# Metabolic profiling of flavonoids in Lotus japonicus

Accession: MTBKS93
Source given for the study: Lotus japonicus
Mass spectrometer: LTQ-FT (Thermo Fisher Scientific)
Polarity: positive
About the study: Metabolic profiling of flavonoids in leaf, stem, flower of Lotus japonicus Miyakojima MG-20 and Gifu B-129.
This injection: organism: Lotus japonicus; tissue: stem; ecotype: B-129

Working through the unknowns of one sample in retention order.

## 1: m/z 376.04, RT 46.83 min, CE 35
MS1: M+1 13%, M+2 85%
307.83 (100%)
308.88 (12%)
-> Ion formula probably C15H17Cl3N3O2+. This scan alone may not settle the call.

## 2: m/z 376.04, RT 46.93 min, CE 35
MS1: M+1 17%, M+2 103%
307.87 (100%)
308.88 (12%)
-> Ion formula probably C15H17Cl3N3O2+. This scan alone may not settle the call.

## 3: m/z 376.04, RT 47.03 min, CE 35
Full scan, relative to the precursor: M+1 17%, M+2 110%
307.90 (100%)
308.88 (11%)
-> Ion formula probably C15H17Cl3N3O2+. This scan alone may not settle the call.

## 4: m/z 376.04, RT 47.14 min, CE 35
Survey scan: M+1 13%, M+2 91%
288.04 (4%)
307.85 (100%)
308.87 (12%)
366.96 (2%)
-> Ion formula probably C15H17Cl3N3O2+. This scan alone may not settle the call.

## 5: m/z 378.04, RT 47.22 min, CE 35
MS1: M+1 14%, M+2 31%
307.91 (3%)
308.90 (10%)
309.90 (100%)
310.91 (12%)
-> Ion formula probably C15H17Cl3N3O2+. What was isolated is the M+2 isotope of that ion.

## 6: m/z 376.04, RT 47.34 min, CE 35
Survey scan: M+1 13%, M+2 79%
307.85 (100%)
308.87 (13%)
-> Ion formula probably C15H17Cl3N3O2+. This scan alone may not settle the call.

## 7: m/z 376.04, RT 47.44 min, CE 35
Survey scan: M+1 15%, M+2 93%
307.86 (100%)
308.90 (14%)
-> Ion formula probably C15H17Cl3N3O2+. This scan alone may not settle the call.

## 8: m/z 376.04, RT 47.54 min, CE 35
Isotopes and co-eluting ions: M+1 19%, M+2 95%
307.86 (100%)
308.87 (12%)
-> Ion formula probably C15H17Cl3N3O2+. This scan alone may not settle the call.
